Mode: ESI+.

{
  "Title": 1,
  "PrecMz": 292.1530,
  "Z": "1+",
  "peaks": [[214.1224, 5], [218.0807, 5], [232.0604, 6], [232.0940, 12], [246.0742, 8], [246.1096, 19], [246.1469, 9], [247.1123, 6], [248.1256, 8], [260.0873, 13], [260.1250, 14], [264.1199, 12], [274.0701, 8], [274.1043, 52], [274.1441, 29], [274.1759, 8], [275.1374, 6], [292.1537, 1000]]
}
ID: Tentative composition C16H22NO4+. The call may need more than this one scan. Observed at 188 s.

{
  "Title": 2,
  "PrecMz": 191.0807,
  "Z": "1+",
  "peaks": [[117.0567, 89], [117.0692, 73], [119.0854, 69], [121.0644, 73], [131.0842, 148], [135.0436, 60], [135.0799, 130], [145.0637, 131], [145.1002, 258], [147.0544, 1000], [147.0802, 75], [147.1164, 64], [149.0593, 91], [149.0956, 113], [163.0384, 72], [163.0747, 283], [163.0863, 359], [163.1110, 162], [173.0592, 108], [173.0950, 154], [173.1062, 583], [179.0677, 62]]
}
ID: Tentative composition C10H11N2O2+. Observed at 188 s.

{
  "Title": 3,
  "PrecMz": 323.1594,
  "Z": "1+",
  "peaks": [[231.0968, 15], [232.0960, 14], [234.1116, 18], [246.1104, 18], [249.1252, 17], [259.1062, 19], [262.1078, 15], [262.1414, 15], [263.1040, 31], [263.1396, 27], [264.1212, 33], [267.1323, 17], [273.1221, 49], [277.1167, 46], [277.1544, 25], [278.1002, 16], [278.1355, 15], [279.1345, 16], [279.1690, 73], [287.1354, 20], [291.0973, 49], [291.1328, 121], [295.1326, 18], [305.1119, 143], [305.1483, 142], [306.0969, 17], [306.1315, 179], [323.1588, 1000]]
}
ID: Tentative composition C16H23N2O5+. Confidence 0.81. Observed at 190 s.
Assigned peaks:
- m/z 323.1588 C16H23N2O5+ precursor
- m/z 306.1315 C16H20NO5+ (loss of NH3)
- m/z 305.1483 C16H21N2O4+ (loss of H2O)
- m/z 291.1328 C15H19N2O4+ (loss of CH4O)
- m/z 279.1690 C15H23N2O3+ (loss of CO2)
- m/z 278.1002 C14H16NO5+ (loss of C2H7N)
- m/z 277.1167 C14H17N2O4+ (loss of C2H6O)
- m/z 273.1221 C15H17N2O3+ (loss of CH6O2)
- m/z 267.1323 C13H19N2O4+ (loss of C3H4O)
- m/z 264.1212 C14H18NO4+ (loss of C2H5NO)
- m/z 262.1414 C15H20NO3+ (loss of CH3NO2)
- m/z 259.1062 C14H15N2O3+ (loss of C2H8O2)
- m/z 246.1104 C14H16NO3+ (loss of C2H7NO2)
- m/z 234.1116 C13H16NO3+ (loss of C3H7NO2)
- m/z 232.0960 C13H14NO3+ (loss of C3H9NO2)
- m/z 231.0968 C9H15N2O5+ (loss of C7H8)

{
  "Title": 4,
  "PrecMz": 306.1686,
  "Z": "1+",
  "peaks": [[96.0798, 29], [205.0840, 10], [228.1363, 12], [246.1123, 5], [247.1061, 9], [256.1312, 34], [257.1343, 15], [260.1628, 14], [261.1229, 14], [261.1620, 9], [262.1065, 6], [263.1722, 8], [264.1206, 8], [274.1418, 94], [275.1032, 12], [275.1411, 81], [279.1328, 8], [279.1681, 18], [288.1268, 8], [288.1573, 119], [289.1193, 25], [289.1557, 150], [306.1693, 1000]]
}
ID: Likely formula C17H23NO4 ([M+H]+, ion C17H24NO4+). Observed at 191 s.

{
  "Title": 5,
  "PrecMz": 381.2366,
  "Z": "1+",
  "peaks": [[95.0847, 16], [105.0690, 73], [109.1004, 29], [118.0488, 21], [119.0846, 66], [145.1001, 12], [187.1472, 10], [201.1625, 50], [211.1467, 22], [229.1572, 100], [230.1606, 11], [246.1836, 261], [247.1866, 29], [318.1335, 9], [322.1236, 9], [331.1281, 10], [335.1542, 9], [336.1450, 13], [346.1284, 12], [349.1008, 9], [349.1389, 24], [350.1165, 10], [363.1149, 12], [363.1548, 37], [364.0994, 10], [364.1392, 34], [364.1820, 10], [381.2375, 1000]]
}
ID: Formula candidates: C20H33N2O5+ (score 0.88, explains 64%). Top candidate: [M+H]+ of C20H32N2O5. If C20H33N2O5+: main product ions: 246.1836 C16H24NO+, 229.1572 C16H21O+, 201.1625 C15H21+, 145.1001 C11H13+, 119.0846 C9H11+, 118.0488 C4H8NO3+, 109.1004 C8H13+, 105.0690 C8H9+, 95.0847 C7H11+. Observed at 191 s.

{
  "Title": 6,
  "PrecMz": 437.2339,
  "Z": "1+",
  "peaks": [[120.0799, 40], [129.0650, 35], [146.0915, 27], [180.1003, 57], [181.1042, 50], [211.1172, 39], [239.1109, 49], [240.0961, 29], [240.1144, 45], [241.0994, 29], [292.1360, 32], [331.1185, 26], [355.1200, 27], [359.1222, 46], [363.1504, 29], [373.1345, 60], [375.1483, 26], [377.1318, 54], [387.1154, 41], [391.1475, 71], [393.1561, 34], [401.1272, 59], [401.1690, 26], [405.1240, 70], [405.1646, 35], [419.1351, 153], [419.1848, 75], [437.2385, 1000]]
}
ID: Small ions: 146.0915 C5H12N3O2+, 129.0650 C5H9N2O2+, 120.0799 C8H10N+. Observed at 192 s.

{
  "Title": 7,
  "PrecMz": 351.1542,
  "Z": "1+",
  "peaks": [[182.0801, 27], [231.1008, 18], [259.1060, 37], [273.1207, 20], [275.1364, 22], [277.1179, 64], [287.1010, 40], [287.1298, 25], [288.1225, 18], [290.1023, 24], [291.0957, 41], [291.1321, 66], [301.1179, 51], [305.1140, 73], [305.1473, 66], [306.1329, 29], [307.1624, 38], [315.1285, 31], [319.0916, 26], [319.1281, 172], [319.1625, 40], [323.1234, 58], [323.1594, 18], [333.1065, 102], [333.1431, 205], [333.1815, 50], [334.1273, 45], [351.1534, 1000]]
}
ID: Tentative composition C17H23N2O6+. Observed at 192 s.

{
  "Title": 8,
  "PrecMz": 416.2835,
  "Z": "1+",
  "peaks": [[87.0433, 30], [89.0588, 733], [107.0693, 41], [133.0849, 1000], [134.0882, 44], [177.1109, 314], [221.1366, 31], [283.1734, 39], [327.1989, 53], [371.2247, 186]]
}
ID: Likely formula C18H38O9 ([M+NH4]+, ion C18H42NO9+). Class: Organooxygen compounds. Confidence 0.84. Observed at 195 s.
Structure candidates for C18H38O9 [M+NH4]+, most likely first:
- 3,6,9,12,15,18,21,24-octaoxahexacosan-1-ol, CCOCCOCCOCCOCCOCCOCCOCCOCCO: 0.41
- none of these: 0.59
Assigned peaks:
- m/z 371.2247 C16H35O9+ (loss of C2H7N)
- m/z 327.1989 C14H31O8+ (loss of C4H11NO)
- m/z 177.1109 C8H17O4+
- m/z 133.0849 C6H13O3+
- m/z 107.0693 C4H11O3+
- m/z 89.0588 C4H9O2+

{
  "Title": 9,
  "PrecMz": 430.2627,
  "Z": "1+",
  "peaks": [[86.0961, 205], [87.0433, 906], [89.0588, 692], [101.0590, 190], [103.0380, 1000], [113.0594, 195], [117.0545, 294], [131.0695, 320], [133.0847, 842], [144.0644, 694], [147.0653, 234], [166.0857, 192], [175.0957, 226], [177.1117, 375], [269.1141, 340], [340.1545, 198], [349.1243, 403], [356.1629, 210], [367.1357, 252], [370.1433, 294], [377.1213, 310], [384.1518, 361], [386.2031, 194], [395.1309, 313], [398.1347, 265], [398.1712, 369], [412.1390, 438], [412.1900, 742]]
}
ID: Ion formula C18H40NO10+; adduct and structure open. Class: Carboxylic acids and derivatives. This scan alone may not settle the call. Confidence 0.98. Observed at 198 s.
Assigned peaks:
- m/z 177.1117 C8H17O4+
- m/z 175.0957 C8H15O4+
- m/z 166.0857 C9H12NO2+
- m/z 133.0847 C6H13O3+
- m/z 131.0695 C6H11O3+
- m/z 117.0545 C5H9O3+
- m/z 113.0594 C6H9O2+
- m/z 103.0380 C4H7O3+
- m/z 101.0590 C5H9O2+
- m/z 89.0588 C4H9O2+
- m/z 87.0433 C4H7O2+

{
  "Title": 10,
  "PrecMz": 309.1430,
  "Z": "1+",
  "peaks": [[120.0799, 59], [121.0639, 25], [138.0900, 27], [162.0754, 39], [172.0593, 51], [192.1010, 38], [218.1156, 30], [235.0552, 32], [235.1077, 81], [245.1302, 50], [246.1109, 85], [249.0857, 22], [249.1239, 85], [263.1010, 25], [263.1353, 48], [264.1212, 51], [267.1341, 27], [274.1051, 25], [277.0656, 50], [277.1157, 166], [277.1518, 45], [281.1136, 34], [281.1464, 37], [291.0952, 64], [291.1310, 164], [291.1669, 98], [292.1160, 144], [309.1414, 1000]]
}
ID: Likely formula C15H20N2O5 ([M+H]+, ion C15H21N2O5+). Confidence 0.87. Observed at 199 s.
Structure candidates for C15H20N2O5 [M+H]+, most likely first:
- NC(Cc1ccccc1)C(=O)NC(CCCC(=O)O)C(=O)O (in silico): 0.12
- none of these: 0.88
Assigned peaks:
- m/z 309.1414 C15H21N2O5+ precursor
- m/z 292.1160 C15H18NO5+ (loss of NH3)
- m/z 291.1310 C15H19N2O4+ (loss of H2O)
- m/z 277.1157 C14H17N2O4+ (loss of CH4O)
- m/z 274.1051 C15H16NO4+ (loss of H2O + NH3)
- m/z 264.1212 C14H18NO4+ (loss of CH3NO)
- m/z 263.1010 C13H15N2O4+ (loss of C2H6O)
- m/z 249.0857 C12H13N2O4+ (loss of C3H8O)
- m/z 246.1109 C14H16NO3+ (loss of CH5NO2)
- m/z 218.1156 C13H16NO2+ (loss of C2H5NO3)
- m/z 192.1010 C11H14NO2+
- m/z 172.0593 C7H10NO4+
- m/z 162.0754 C6H12NO4+
- m/z 138.0900 C8H12NO+
- m/z 121.0639 C8H9O+
- m/z 120.0799 C8H10N+

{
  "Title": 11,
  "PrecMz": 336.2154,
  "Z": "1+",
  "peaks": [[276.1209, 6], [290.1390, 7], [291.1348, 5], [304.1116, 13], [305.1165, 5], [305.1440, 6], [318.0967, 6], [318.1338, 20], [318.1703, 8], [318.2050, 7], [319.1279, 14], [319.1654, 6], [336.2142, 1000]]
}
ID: Tentative composition C19H30NO4+. This scan alone may not settle the call. Observed at 200 s.

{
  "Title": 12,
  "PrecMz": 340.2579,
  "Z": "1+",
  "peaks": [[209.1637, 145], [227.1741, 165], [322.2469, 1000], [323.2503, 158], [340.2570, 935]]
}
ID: [M+H]+ of C18H33N3O3, probably O=C1CCCCCNC(=O)CCCCCNC(=O)CCCCCN1. Class: Lactams. Confidence 0.75. Observed at 200 s.
Structure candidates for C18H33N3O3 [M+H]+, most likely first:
- O=C1CCCCCNC(=O)CCCCCNC(=O)CCCCCN1: 0.75
- none of these: 0.25
Assigned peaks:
- m/z 340.2570 C18H34N3O3+ precursor
- m/z 322.2469 C18H32N3O2+ (loss of H2O)
- m/z 227.1741 C12H23N2O2+
- m/z 209.1637 C12H21N2O+

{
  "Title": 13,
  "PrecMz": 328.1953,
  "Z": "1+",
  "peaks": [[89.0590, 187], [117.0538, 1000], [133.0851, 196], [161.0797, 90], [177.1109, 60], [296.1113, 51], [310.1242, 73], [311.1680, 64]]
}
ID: [M+NH4]+ of C13H26O8, probably COC(=O)COCCOCCOCCOCCOCCO. Class: Carboxylic acids and derivatives. Confidence 0.72. Observed at 203 s.
Structure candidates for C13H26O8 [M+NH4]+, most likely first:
- COC(=O)COCCOCCOCCOCCOCCO: 0.72
- none of these: 0.28
Assigned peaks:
- m/z 311.1680 C13H27O8+ (loss of NH3)
- m/z 177.1109 C8H17O4+
- m/z 161.0797 C7H13O4+
- m/z 133.0851 C6H13O3+
- m/z 117.0538 C5H9O3+
- m/z 89.0590 C4H9O2+

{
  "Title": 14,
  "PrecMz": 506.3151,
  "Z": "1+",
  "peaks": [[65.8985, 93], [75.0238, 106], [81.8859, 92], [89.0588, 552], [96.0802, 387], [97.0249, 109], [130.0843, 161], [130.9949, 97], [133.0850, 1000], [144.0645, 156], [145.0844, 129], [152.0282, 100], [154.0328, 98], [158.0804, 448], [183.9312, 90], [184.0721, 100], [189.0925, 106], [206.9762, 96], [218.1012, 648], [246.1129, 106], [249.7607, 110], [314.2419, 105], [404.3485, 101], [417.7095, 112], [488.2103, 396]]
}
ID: Ion formula C21H48NO12+; adduct and structure open. This scan alone may not settle the call. Confidence 0.94. Observed at 206 s.
Assigned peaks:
- m/z 218.1012 C9H16NO5+
- m/z 158.0804 C7H12NO3+
- m/z 154.0328 C3H8NO6+
- m/z 145.0844 C7H13O3+
- m/z 133.0850 C6H13O3+
- m/z 89.0588 C4H9O2+

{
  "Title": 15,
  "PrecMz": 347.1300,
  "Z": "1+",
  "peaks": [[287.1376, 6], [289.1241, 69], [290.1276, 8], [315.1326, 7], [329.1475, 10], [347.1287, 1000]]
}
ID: Tentative composition C13H24NaO9+. Confidence 0.83. Observed at 207 s.
Assigned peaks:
- m/z 347.1287 C13H24NaO9+ precursor
- m/z 289.1241 C11H22NaO7+ (loss of C2H2O2)

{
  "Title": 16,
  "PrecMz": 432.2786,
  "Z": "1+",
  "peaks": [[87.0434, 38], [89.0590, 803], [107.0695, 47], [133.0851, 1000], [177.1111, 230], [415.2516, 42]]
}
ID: [M+NH4]+ of C18H38O10, probably Nonaethylene glycol, OCCOCCOCCOCCOCCOCCOCCOCCOCCO. Class: Organooxygen compounds. Confidence 0.88. Observed at 208 s.
Structure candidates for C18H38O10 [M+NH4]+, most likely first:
- Nonaethylene glycol, OCCOCCOCCOCCOCCOCCOCCOCCOCCO: 0.88
- none of these: 0.12
Assigned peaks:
- m/z 415.2516 C18H39O10+ (loss of NH3)
- m/z 177.1111 C8H17O4+
- m/z 133.0851 C6H13O3+
- m/z 107.0695 C4H11O3+
- m/z 89.0590 C4H9O2+

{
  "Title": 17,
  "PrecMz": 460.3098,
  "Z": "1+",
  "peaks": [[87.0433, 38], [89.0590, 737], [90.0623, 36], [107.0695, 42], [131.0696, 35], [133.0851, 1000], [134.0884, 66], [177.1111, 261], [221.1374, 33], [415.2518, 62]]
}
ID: [M+NH4]+ of C20H42O10; best candidate, uncertain: PEG-10EO, CCOCCOCCOCCOCCOCCOCCOCCOCCOCCO. Class: Organooxygen compounds. Confidence 0.55. Observed at 208 s.
Structure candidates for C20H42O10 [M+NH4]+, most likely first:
- PEG-10EO, CCOCCOCCOCCOCCOCCOCCOCCOCCOCCO: 0.55
- none of these: 0.45
Assigned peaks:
- m/z 415.2518 C18H39O10+ (loss of C2H7N)
- m/z 177.1111 C8H17O4+
- m/z 133.0851 C6H13O3+
- m/z 107.0695 C4H11O3+
- m/z 89.0590 C4H9O2+

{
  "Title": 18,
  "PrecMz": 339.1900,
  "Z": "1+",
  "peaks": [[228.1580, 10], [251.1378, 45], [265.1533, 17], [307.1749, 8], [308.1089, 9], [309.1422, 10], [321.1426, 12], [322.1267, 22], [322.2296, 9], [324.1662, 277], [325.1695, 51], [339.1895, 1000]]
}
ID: Formula candidates: C17H27N2O5+ (score 0.94, explains 55%). Top candidate: [M+H]+ of C17H26N2O5. If C17H27N2O5+: main product ions: 265.1533 C14H21N2O3+, 251.1378 C13H19N2O3+. Observed at 211 s.

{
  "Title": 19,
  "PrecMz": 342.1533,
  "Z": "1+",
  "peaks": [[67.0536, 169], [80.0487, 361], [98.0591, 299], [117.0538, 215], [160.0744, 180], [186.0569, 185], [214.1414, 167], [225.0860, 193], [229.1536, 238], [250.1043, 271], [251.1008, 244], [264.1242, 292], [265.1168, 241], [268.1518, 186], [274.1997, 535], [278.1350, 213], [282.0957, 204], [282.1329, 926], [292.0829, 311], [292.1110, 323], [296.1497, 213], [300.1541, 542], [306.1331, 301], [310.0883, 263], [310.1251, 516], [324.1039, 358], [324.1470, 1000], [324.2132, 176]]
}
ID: Ion formula C16H24NO7+; adduct and structure open. This scan alone may not settle the call. Observed at 213 s.

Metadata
Source given for the study: environmental samples
Instrument: LTQ Orbitrap Elite
Run details: material: seawater or river water, PPL solid-phase extract
Project: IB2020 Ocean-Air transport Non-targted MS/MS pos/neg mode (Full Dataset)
